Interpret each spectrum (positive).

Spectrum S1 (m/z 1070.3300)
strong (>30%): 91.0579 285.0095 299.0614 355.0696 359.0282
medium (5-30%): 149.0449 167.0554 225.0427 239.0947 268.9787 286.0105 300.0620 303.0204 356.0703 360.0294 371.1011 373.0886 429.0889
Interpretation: Reads as siloxane background ion. Estimated probability 0.95. Elutes at 6.3 min.

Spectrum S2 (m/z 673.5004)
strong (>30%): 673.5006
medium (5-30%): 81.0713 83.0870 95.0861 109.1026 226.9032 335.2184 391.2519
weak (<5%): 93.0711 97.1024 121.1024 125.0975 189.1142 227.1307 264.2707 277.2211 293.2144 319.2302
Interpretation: Ion formula probably C39H70NaO7+. This ion alone may not settle the call. Elutes at 6.3 min.

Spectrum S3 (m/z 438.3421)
strong (>30%): 89.0603 [C4H9O2+] 133.0859 239.1489 [C10H23O6+] 393.3215 [C21H45O6+]
medium (5-30%): 81.0712 83.0869 85.1019 [C6H13+] 95.0868 97.1026 109.1026 121.1028 177.1146 [C11H15NO+•] 243.2348 394.3296
weak (<5%): 98.9854 195.1236 227.2032 245.2284
Interpretation: Ion formula probably C22H48NO7+. The call may need more than this one scan. Estimated probability 0.62. Elutes at 6.3 min.

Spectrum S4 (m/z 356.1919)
strong (>30%): 89.0602 [C4H9O2+] 133.0860 283.1747 [C12H27O7+]
medium (5-30%): 81.0710 [C6H9+] 83.0870 95.0869 107.0867 [C8H11+] 109.1026 121.1025 138.0563 151.0887 168.1042 172.0632 177.1145 [C11H15NO+•] 205.1102 [C12H15NO2+•] 284.1834 311.1745
weak (<5%): 135.1182
Interpretation: Ion formula probably C14H30NO9+. The call may need more than this one scan. Estimated probability 0.69. Elutes at 6.3 min.

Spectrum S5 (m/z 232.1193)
strong (>30%): 83.0610 [C4H7N2+] 150.0662 [C7H8N3O+]
medium (5-30%): 107.0620 148.0869 [C8H10N3+] 151.0700 174.1304 188.0914
Interpretation: Ion C11H14N5O+, likely [M+H]+ of C11H13N5O; structure open. Estimated probability 0.80. Elutes at 6.3 min.

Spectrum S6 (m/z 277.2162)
strong (>30%): 81.0705 [C6H9+] 95.0860 [C7H11+] 149.0233 277.2160 [C18H29O2+ (precursor)]
medium (5-30%): 79.0548 [C6H7+] 83.0870 93.0704 [C7H9+] 99.0819 105.0702 [C8H9+] 107.0859 [C8H11+] 109.1015 [C8H13+] 121.1013 123.1186 133.1029 135.1170 149.1347 161.1344 219.0569
Interpretation: Ion formula C18H29O2+; adduct and structure open. Estimated probability 1.00. Elutes at 6.3 min.

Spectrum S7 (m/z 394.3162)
strong (>30%): 89.0602 [C4H9O2+] 133.0877 195.1227 [C8H19O5+] 349.2953 [C19H41O5+]
medium (5-30%): 81.0712 83.0870 85.0662 85.1018 [C6H13+] 95.0860 [C7H11+] 97.1026 109.1025 126.0233 151.0982 177.1149 [C11H15NO+•] 196.1289 349.2400 350.3048
weak (<5%): 354.3788
Interpretation: Ion C20H44NO6+, likely [M+NH4]+ of C20H40O6; structure open. A better scan would help confirm this. Estimated probability 0.72. Elutes at 6.3 min.

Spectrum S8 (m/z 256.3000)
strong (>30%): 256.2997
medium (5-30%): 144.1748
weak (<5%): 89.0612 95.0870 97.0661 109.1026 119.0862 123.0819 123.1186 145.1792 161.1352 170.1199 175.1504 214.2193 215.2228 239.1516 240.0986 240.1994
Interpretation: Ion formula probably C17H38N+. Elutes at 6.4 min.

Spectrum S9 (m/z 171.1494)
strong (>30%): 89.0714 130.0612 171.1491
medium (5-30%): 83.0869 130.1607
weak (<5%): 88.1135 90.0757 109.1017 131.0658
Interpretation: Ion C9H19N2O+, likely [M+H]+ of C9H18N2O; structure open. Elutes at 6.4 min.

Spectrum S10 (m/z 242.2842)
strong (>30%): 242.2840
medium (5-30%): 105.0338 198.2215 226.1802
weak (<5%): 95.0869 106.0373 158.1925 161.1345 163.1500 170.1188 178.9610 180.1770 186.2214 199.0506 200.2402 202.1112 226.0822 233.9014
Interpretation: Ion formula C16H36N+; adduct and structure open. A better scan would help confirm this. Elutes at 6.4 min.

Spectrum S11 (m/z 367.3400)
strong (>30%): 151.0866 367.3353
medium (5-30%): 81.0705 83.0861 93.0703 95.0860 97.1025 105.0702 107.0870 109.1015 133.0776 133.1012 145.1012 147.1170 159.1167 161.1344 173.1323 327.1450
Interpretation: By mass alone: 159.1167 C12H15+, 151.0866 C8H11N2O+, 147.1170 C11H15+, 145.1012 C11H13+, 109.1015 C8H13+, 105.0702 C8H9+, 95.0860 C7H11+, 93.0703 C7H9+, 83.0861 C6H11+, 81.0705 C6H9+. Elutes at 6.4 min.

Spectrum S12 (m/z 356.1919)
strong (>30%): 89.0602 [C4H9O2+] 133.0860 283.1749 [C12H27O7+]
medium (5-30%): 81.0711 95.0870 97.1021 [C7H13+] 109.1022 [C8H13+] 121.1025 123.1180 [C9H15+] 130.0508 138.0569 148.0624 151.0887 172.0623 177.1123 [C8H17O4+] 205.1097 [C12H15NO2+•] 284.1823 311.1752
Interpretation: Ion formula probably C14H30NO9+. The call may need more than this one scan. Estimated probability 0.71. Elutes at 6.4 min.
Possible structures for C14H26O9 [M+NH4]+ (probability): 0.24 CCOC(=O)COCCOCCOCCOCCOCC(=O)O | 0.76 not listed

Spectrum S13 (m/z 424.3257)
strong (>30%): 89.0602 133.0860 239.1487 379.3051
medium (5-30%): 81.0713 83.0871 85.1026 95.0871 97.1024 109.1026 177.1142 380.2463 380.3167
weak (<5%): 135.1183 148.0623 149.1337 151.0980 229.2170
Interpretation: Mass differences fit CH3NO to 379.3051. By mass alone: 89.0602 C4H9O2+. Possible markers: 89.0602 (polyethylene glycol unit). Formula candidates: C21H46NO7+, score 0.23. Elutes at 6.4 min.

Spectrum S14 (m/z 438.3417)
strong (>30%): 85.1017 [C6H13+] 89.0602 [C4H9O2+] 133.0860 239.1484 [C10H23O6+] 393.3205 [C21H45O6+]
medium (5-30%): 81.0712 83.0866 [C6H11+] 95.0859 [C7H11+] 97.1026 98.9847 100.9895 109.1024 148.0055 151.0978 177.1144 243.2339 394.3274 396.2404
Interpretation: Ion formula probably C22H48NO7+. The call may need more than this one scan. Estimated probability 0.60. Elutes at 6.4 min.
Possible structures for C22H44O7 [M+NH4]+ (probability): 0.21 CCCCCCCCCCCC(=O)OCCOCCOCCOCCOCCO | 0.79 not listed

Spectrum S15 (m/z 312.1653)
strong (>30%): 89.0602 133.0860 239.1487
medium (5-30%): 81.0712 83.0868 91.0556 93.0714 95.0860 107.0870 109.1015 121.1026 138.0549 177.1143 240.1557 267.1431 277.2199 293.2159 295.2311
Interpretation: Formula candidates: C12H26NO8+, score 0.52. Top candidate: [M+NH4]+ of C12H22O8. Under C12H26NO8+: peaks explained: 239.1487 C10H23O6+, 109.1015 C8H13+, 95.0860 C7H11+, 89.0602 C4H9O2+. Elutes at 6.4 min.

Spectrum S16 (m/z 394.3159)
strong (>30%): 89.0602 [C4H9O2+] 133.0875 195.1227 [C8H19O5+] 349.2943 [C19H41O5+]
medium (5-30%): 81.0712 83.0869 85.1019 [C6H13+] 95.0870 97.1026 107.0713 [C4H11O3+] 109.1027 196.1287 349.2009 349.2408 350.3047
weak (<5%): 105.0712 151.0981 177.1143
Interpretation: Ion C20H44NO6+, likely [M+NH4]+ of C20H40O6; structure open. A better scan would help confirm this. Estimated probability 0.71. Elutes at 6.4 min.

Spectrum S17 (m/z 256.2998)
strong (>30%): 256.2995 [C17H38N+ (precursor)]
medium (5-30%): 144.1747 [C9H22N+]
weak (<5%): 81.0709 83.0866 [C6H11+] 89.0606 95.0867 109.1023 121.1024 133.0868 142.1236 145.1797 170.1194 214.2192 215.2232 240.2000
Interpretation: Ion formula probably C17H38N+. Estimated probability 0.71. Elutes at 6.5 min.

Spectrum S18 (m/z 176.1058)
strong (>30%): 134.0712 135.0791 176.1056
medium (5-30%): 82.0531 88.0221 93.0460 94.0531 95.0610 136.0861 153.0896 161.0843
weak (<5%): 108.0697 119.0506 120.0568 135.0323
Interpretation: By mass alone: 134.0712 C7H8N3+. Elutes at 6.5 min.

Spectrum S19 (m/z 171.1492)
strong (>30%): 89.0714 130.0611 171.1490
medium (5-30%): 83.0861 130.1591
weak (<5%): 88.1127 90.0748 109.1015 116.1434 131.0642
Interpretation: Ion C9H19N2O+, likely [M+H]+ of C9H18N2O; structure open. Elutes at 6.5 min.

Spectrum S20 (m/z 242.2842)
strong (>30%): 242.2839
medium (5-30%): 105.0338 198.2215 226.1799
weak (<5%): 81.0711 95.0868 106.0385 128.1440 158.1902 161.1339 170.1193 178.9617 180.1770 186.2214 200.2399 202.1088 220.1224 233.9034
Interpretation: Ion formula C16H36N+; adduct and structure open. A better scan would help confirm this. Elutes at 6.5 min.

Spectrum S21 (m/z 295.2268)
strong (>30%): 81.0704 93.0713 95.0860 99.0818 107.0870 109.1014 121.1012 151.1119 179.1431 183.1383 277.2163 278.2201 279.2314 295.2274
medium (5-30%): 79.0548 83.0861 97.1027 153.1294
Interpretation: Ion formula C18H31O3+; adduct and structure open. Elutes at 6.5 min.

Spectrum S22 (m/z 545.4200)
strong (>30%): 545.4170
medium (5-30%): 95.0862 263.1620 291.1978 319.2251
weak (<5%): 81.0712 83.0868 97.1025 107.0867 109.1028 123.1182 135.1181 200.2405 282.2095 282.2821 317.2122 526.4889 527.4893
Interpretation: Ion formula probably C32H58NaO5+. This ion alone may not settle the call. Elutes at 6.5 min.

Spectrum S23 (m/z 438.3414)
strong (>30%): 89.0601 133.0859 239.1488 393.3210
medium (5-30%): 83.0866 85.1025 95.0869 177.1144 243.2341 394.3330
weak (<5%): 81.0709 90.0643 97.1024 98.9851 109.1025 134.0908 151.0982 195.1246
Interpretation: Mass differences fit CH3NO to 393.3210. By mass alone: 89.0601 C4H9O2+. Possible markers: 89.0601 (polyethylene glycol unit). Formula candidates: C22H48NO7+, score 0.28. Elutes at 6.5 min.

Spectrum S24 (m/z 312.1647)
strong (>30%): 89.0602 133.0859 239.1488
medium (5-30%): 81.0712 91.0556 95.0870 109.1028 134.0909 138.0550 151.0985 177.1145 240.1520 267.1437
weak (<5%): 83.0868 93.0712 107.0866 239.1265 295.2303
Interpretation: Mass differences fit CH3NO to 267.1437. Formula candidates: C12H26NO8+, score 0.51. Top candidate: [M+NH4]+ of C12H22O8. Under C12H26NO8+: peaks explained: 267.1437 C11H23O7+, 239.1488 C10H23O6+, 89.0602 C4H9O2+. Elutes at 6.5 min.

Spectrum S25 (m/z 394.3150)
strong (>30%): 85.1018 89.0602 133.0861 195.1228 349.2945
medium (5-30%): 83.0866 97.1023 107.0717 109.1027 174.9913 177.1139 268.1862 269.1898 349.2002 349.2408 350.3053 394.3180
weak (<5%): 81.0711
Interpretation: Mass differences fit CH3NO to 349.2945. By mass alone: 89.0602 C4H9O2+, 85.1018 C6H13+. Possible markers: 89.0602 (polyethylene glycol unit). Formula candidates: C20H44NO6+, score 0.35. Elutes at 6.6 min.

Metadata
Source given for the study: Homo sapiens
Instrument: Q Exactive
Preparation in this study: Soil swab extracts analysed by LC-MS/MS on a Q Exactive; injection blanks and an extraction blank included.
Health: post rupture
Material: soil beneath corpse left hip
Time: 18 days since placement
Treatment: corpse decomposition
Setting: pine forest
Title: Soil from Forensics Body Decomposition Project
